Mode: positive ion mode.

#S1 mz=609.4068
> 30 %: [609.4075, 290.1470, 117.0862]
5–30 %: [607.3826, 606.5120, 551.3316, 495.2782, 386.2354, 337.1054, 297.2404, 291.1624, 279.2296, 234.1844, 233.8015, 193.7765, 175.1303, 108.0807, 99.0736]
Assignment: By mass alone: 108.0807 C7H10N+. tR 7.0 min.

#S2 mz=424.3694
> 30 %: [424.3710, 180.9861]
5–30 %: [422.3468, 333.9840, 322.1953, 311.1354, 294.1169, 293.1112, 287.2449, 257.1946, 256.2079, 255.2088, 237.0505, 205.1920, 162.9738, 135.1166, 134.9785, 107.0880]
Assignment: By mass alone: 135.1166 C10H15+. tR 7.0 min.

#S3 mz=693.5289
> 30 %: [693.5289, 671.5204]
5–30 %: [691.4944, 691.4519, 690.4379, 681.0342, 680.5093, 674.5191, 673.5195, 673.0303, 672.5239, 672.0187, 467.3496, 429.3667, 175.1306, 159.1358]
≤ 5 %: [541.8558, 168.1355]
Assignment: Neutral losses: HF to 673.5195. tR 6.1 min.

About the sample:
Mass spectrometer: maXis
This injection: run type: blank
Project: DrugMetabolism
